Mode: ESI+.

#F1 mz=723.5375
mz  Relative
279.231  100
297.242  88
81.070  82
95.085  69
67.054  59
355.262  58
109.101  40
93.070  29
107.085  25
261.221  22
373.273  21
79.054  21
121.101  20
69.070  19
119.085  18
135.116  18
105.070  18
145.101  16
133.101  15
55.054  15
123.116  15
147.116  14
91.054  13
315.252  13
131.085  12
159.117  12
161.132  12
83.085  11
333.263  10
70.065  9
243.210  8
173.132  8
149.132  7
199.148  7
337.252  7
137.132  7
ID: Formula candidates: C42H75O9+ 0.79. The first would be C42H74O9 as [M+H]+. Assuming C42H75O9+: main product ions: 373.273 C24H37O3+, 355.262 C24H35O2+, 337.252 C24H33O+, 333.263 C18H37O5+, 315.252 C18H35O4+, 297.242 C18H33O3+, 279.231 C18H31O2+, 261.221 C18H29O+, 243.210 C18H27+, 199.148 C15H19+, 173.132 C13H17+, 161.132 C12H17+, 159.117 C12H15+, 149.132 C11H17+, 147.116 C11H15+, 145.101 C11H13+, 137.132 C10H17+, 135.116 C10H15+, 133.101 C10H13+, 131.085 C10H11+, 123.116 C9H15+, 121.101 C9H13+, 119.085 C9H11+, 109.101 C8H13+, 107.085 C8H11+, 105.070 C8H9+, 95.085 C7H11+, 93.070 C7H9+, 91.054 C7H7+, 83.085 C6H11+, 81.070 C6H9+, 79.054 C6H7+, 69.070 C5H9+, 67.054 C5H7+, 55.054 C4H7+. RT = 2.8 min

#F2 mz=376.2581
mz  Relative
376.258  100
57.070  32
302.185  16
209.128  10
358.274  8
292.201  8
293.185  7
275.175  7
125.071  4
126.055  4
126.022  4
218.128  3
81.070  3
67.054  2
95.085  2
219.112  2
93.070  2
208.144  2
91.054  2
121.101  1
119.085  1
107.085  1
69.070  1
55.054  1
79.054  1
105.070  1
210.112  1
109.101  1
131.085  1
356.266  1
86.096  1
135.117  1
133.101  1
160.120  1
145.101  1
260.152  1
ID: [M+H]+ of C21H33N3O3, probably CC(C)(C)C(=O)Nc1cc(NC(=O)C(C)(C)C)cc(NC(=O)C(C)(C)C)c1. RT = 2.8 min.
Possible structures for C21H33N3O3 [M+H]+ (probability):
CC(C)(C)C(=O)Nc1cc(NC(=O)C(C)(C)C)cc(NC(=O)C(C)(C)C)c1 72%
not listed 28%
Annotated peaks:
55.054 = C4H7+
57.070 = C4H9+
67.054 = C5H7+
69.070 = C5H9+
81.070 = C6H9+
91.054 = C7H7+
93.070 = C7H9+
95.085 = C7H11+
107.085 = C8H11+
119.085 = C9H11+
121.101 = C9H13+
125.071 = C6H9N2O+
126.055 = C6H8NO2+
208.144 = C11H18N3O+ loss of C10H16O2
209.128 = C11H17N2O2+ loss of C10H17NO
218.128 = C12H16N3O+ loss of C9H18O2
219.112 = C12H15N2O2+ loss of C9H19NO
275.175 = C16H23N2O2+ loss of C5H11NO
292.201 = C16H26N3O2+ loss of C5H8O
293.185 = C16H25N2O3+ loss of C5H9N
302.185 = C17H24N3O2+ loss of C4H10O
376.258 = C21H34N3O3+ (precursor)

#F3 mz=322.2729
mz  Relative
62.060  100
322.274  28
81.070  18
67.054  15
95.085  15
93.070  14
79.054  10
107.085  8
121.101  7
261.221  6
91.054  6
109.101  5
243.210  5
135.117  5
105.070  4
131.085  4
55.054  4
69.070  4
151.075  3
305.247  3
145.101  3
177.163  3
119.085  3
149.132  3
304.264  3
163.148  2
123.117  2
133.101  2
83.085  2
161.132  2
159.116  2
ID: Tentatively the lipid NAE 18:3 (C20H35NO2, [M+H]+). RT = 2.8 min.
Annotated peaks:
62.060 = C2H8NO+
67.054 = C5H7+
79.054 = C6H7+
81.070 = C6H9+
91.054 = C7H7+
93.070 = C7H9+
95.085 = C7H11+
105.070 = C8H9+
107.085 = C8H11+
109.101 = C8H13+
121.101 = C9H13+
135.117 = C10H15+ loss of C10H21NO2
243.210 = C18H27+ loss of C2H9NO2
261.221 = C18H29O+ loss of C2H7NO
322.274 = C20H36NO2+ (precursor)

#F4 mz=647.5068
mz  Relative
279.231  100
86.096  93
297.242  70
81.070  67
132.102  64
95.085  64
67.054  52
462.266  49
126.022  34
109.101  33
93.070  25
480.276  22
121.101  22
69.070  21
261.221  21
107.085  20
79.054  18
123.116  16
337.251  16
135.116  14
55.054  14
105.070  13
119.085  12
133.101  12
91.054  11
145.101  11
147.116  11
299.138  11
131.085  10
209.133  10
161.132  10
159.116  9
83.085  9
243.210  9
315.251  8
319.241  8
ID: Small ions: 161.132 C12H17+, 159.116 C12H15+, 147.116 C11H15+, 145.101 C11H13+, 135.116 C10H15+, 133.101 C10H13+, 132.102 C6H14NO2+, 131.085 C10H11+, 123.116 C9H15+, 121.101 C9H13+, 119.085 C9H11+, 109.101 C8H13+, 107.085 C8H11+, 105.070 C8H9+, 95.085 C7H11+, 93.070 C7H9+, 91.054 C7H7+, 86.096 C5H12N+, 83.085 C6H11+, 81.070 C6H9+, 79.054 C6H7+, 69.070 C5H9+, 67.054 C5H7+, 55.054 C4H7+. RT = 2.8 min

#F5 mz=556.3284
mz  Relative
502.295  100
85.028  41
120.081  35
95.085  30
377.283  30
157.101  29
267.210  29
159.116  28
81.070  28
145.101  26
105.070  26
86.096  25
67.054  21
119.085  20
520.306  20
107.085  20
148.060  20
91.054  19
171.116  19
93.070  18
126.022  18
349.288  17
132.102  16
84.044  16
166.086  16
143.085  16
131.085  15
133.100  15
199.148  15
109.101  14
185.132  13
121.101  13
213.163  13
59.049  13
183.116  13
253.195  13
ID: Tentative composition C29H50NO7S+. RT = 2.8 min.
Possible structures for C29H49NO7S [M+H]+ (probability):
CC(=CCCC(C)C1CCC2C3C(O)CC4CC(O)CCC4(C)C3CC(O)C12C)C(=O)NCCS(=O)(=O)O (in silico) 12%
not listed 88%
Annotated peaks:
59.049 = C3H7O+
67.054 = C5H7+
81.070 = C6H9+
84.044 = C4H6NO+
85.028 = C4H5O2+
86.096 = C5H12N+
91.054 = C7H7+
93.070 = C7H9+
95.085 = C7H11+
105.070 = C8H9+
107.085 = C8H11+
109.101 = C8H13+
119.085 = C9H11+
120.081 = C8H10N+
121.101 = C9H13+
126.022 = C2H8NO3S+
131.085 = C10H11+
132.102 = C6H14NO2+
133.100 = C10H13+
143.085 = C11H11+
145.101 = C11H13+
148.060 = C5H10NO4+
157.101 = C12H13+
159.116 = C12H15+
166.086 = C9H12NO2+
171.116 = C13H15+
183.116 = C14H15+
185.132 = C14H17+
199.148 = C15H19+
213.163 = C16H21+
253.195 = C19H25+
267.210 = C20H27+
349.288 = C26H37+
377.283 = C27H37O+ loss of C2H13NO6S
502.295 = C26H46O7S+•

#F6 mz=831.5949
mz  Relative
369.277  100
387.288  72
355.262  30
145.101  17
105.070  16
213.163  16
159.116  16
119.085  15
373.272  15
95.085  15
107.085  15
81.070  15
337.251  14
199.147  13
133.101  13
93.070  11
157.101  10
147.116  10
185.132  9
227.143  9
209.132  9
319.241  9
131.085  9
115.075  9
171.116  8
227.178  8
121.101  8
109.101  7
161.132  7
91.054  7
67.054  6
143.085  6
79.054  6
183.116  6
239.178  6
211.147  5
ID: Small ions: 171.116 C13H15+, 161.132 C12H17+, 159.116 C12H15+, 157.101 C12H13+, 147.116 C11H15+, 145.101 C11H13+, 143.085 C11H11+, 133.101 C10H13+, 131.085 C10H11+, 121.101 C9H13+, 119.085 C9H11+, 115.075 C6H11O2+, 109.101 C8H13+, 107.085 C8H11+, 105.070 C8H9+, 95.085 C7H11+, 93.070 C7H9+, 91.054 C7H7+, 81.070 C6H9+, 79.054 C6H7+, 67.054 C5H7+. RT = 2.9 min

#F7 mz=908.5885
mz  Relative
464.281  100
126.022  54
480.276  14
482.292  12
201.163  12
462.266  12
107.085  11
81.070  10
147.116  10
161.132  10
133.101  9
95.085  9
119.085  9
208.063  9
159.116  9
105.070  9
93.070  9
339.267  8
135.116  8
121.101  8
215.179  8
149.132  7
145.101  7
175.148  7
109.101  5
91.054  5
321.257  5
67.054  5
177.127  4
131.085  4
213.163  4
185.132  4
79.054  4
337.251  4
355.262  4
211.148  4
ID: Small ions: 161.132 C12H17+, 159.116 C12H15+, 149.132 C11H17+, 147.116 C11H15+, 145.101 C11H13+, 135.116 C10H15+, 133.101 C10H13+, 121.101 C9H13+, 119.085 C9H11+, 109.101 C8H13+, 107.085 C8H11+, 105.070 C8H9+, 95.085 C7H11+, 93.070 C7H9+, 91.054 C7H7+, 81.070 C6H9+. RT = 2.9 min

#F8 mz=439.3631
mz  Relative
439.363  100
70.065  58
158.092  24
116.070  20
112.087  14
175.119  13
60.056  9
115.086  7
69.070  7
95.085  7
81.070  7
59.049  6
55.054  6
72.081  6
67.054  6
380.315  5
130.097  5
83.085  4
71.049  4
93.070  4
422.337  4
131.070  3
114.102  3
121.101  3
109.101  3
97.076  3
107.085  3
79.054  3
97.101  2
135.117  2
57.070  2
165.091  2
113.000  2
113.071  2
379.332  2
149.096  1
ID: Tentatively the lipid FA 18:1 amide of arginine (C24H46N4O3, [M+H]+). RT = 2.9 min.
Annotated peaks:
55.054 = C4H7+
59.049 = C3H7O+
67.054 = C5H7+
69.070 = C5H9+
70.065 = C4H8N+
71.049 = C4H7O+
72.081 = C4H10N+
79.054 = C6H7+
81.070 = C6H9+
83.085 = C6H11+
93.070 = C7H9+
95.085 = C7H11+
97.076 = C5H9N2+
107.085 = C8H11+
109.101 = C8H13+
112.087 = C5H10N3+
114.102 = C5H12N3+
115.086 = C5H11N2O+
116.070 = C5H10NO2+
121.101 = C9H13+
130.097 = C5H12N3O+
131.070 = C6H11O3+
158.092 = C6H12N3O2+
175.119 = C6H15N4O2+
380.315 = C23H42NO3+ loss of CH5N3
422.337 = C24H44N3O3+ loss of NH3
439.363 = C24H47N4O3+ (precursor)

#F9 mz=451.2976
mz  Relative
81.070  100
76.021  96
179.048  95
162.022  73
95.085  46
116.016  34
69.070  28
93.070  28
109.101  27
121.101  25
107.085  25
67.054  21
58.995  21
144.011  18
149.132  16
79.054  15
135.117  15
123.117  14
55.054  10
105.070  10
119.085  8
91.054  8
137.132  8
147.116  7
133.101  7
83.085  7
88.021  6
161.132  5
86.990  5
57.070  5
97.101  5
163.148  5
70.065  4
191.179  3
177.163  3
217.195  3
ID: Tentative composition C25H43N2O3S+. RT = 2.9 min.
Annotated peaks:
55.054 = C4H7+
57.070 = C4H9+
58.995 = C2H3S+
67.054 = C5H7+
69.070 = C5H9+
76.021 = C2H6NS+
79.054 = C6H7+
81.070 = C6H9+
83.085 = C6H11+
86.990 = C3H3OS+
88.021 = C3H6NS+
91.054 = C7H7+
93.070 = C7H9+
95.085 = C7H11+
97.101 = C7H13+
105.070 = C8H9+
107.085 = C8H11+
109.101 = C8H13+
116.016 = C4H6NOS+
119.085 = C9H11+
121.101 = C9H13+
123.117 = C9H15+
133.101 = C10H13+
135.117 = C10H15+
137.132 = C10H17+
144.011 = C5H6NO2S+
147.116 = C11H15+
149.132 = C11H17+
161.132 = C12H17+
162.022 = C5H8NO3S+
163.148 = C12H19+

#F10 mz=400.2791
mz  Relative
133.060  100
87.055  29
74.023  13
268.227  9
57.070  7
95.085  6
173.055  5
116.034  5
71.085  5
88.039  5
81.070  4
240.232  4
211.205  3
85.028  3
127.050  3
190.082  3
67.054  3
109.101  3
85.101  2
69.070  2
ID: [M+H]+ of C20H37N3O5; a weak lead is CCCCCCCCCCCCCC(=O)NCC(=O)NC(CC(N)=O)C(=O)O or something close to it. Class: Carboxylic acids and derivatives. RT = 2.9 min.
Possible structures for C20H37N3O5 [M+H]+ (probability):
CCCCCCCCCCCCCC(=O)NCC(=O)NC(CC(N)=O)C(=O)O 69%
not listed 31%
Annotated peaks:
57.070 = C4H9+
71.085 = C5H11+
74.023 = C2H4NO2+
81.070 = C6H9+
87.055 = C3H7N2O+
88.039 = C3H6NO2+
95.085 = C7H11+
116.034 = C4H6NO3+
133.060 = C4H9N2O3+
173.055 = C6H9N2O4+
268.227 = C16H30NO2+ loss of C4H8N2O3

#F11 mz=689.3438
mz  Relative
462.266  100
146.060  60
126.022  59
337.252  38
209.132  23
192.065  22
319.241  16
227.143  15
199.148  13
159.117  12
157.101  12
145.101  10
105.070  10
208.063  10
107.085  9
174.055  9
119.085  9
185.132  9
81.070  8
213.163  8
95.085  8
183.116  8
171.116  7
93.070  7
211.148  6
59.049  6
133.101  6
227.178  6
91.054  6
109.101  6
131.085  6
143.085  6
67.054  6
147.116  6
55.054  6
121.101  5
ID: Small ions: 171.116 C13H15+, 159.117 C12H15+, 157.101 C12H13+, 147.116 C11H15+, 145.101 C11H13+, 143.085 C11H11+, 133.101 C10H13+, 131.085 C10H11+, 119.085 C9H11+, 109.101 C8H13+, 107.085 C8H11+, 105.070 C8H9+, 95.085 C7H11+, 93.070 C7H9+, 91.054 C7H7+, 81.070 C6H9+, 67.054 C5H7+, 59.049 C3H7O+, 55.054 C4H7+. RT = 2.9 min

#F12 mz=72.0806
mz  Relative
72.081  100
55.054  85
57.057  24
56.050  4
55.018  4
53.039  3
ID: Ion formula C4H10N+; adduct and structure open. RT = 2.9 min.
Annotated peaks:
55.054 = C4H7+ loss of NH3
56.050 = C3H6N+ loss of CH4
72.081 = C4H10N+ (precursor)

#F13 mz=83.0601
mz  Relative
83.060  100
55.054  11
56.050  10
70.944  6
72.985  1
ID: C4H7N2+; most likely C4H6N2 as [M+H]+. No structure assigned. RT = 3.0 min

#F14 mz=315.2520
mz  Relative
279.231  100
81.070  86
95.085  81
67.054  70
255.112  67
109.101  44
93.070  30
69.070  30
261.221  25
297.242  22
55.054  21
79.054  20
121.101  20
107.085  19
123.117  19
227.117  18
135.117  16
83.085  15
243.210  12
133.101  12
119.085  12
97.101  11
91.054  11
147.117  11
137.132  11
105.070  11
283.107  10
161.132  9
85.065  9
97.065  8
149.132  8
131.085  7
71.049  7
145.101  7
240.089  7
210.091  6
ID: Tentatively the lipid FA 18:1;O2 (C18H34O4, [M+H]+). RT = 3.0 min.
Annotated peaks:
55.054 = C4H7+
67.054 = C5H7+
69.070 = C5H9+
71.049 = C4H7O+
79.054 = C6H7+
81.070 = C6H9+
83.085 = C6H11+
85.065 = C5H9O+
91.054 = C7H7+
93.070 = C7H9+
95.085 = C7H11+
97.065 = C6H9O+
97.101 = C7H13+
105.070 = C8H9+
107.085 = C8H11+
109.101 = C8H13+
119.085 = C9H11+ loss of C9H24O4
121.101 = C9H13+ loss of C9H22O4
123.117 = C9H15+ loss of C9H20O4
131.085 = C10H11+ loss of C8H24O4
133.101 = C10H13+ loss of C8H22O4
135.117 = C10H15+ loss of C8H20O4
137.132 = C10H17+ loss of C8H18O4
145.101 = C11H13+ loss of C7H22O4
147.117 = C11H15+ loss of C7H20O4
149.132 = C11H17+ loss of C7H18O4
161.132 = C12H17+ loss of C6H18O4
243.210 = C18H27+ loss of H8O4
261.221 = C18H29O+ loss of 3 H2O
279.231 = C18H31O2+ loss of 2 H2O
297.242 = C18H33O3+ loss of H2O

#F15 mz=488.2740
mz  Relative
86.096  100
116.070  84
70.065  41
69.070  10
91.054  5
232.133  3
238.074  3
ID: Tentative composition C26H38N3O6+. Class: Carboxylic acids and derivatives. RT = 3.0 min.
Annotated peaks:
69.070 = C5H9+
70.065 = C4H8N+
86.096 = C5H12N+
91.054 = C7H7+
116.070 = C5H10NO2+

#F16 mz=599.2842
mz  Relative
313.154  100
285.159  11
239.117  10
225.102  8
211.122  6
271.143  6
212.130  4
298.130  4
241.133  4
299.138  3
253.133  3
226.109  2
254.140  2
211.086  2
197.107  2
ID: [M+H]+ of C34H38N4O6; a weak lead is C=CC1=C(C)C(=Cc2[nH]c(Cc3[nH]c(C=C4NC(=O)C(C=C)=C4C)c(C)c3CCC(=O)OC)c(CCC(=O)O)c2C)NC1=O or something close to it. Class: Tetrapyrroles and derivatives. RT = 3.0 min.
Possible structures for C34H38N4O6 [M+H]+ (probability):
C=CC1=C(C)C(=Cc2[nH]c(Cc3[nH]c(C=C4NC(=O)C(C)=C4C=C)c(C)c3CCC(=O)O)c(CCC(=O)OC)c2C)NC1=O 11%
C=CC1=C(C)C(=O)NC1=Cc1[nH]c(C(C)c2[nH]c(C=C3NC(=O)C(C)=C3C=C)c(C)c2CCC(=O)O)c(CCC(=O)O)c1C 8%
C=CC1=C(C)C(=Cc2[nH]c(Cc3[nH]c(C=C4NC(=O)C(C)=C4C=C)c(C)c3CCC(=O)OC)c(CCC(=O)O)c2C)NC1=O 8%
C=CC1=C(C)C(=Cc2[nH]c(Cc3[nH]c(C=C4NC(=O)C(C=C)=C4C)c(C)c3CCC(=O)OC)c(CCC(=O)O)c2C)NC1=O 6%
C=CC1=C(C)C(=O)NC1=Cc1[nH]c(Cc2[nH]c(C=C3NC(=O)C(C)=C3C=C)c(C)c2CCC(=O)OC)c(CCC(=O)O)c1C 4%
not listed 63%
Annotated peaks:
211.122 = C14H15N2+
225.102 = C14H13N2O+
239.117 = C15H15N2O+
271.143 = C16H19N2O2+
285.159 = C17H21N2O2+
313.154 = C18H21N2O3+

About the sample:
Organism or sample type: Mus musculus
MS platform: Q Exactive
Study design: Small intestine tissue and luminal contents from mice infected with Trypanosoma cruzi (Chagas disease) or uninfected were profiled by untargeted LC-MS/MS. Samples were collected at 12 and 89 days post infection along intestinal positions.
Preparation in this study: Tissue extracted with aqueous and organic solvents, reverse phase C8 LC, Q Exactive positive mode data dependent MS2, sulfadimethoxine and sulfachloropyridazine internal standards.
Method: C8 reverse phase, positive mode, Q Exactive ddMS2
Treatment: Trypanosoma cruzi infection
Material: small intestine contents
Time: 12 days post infection
Data set: Mice GIMap Small-Intestine Positive
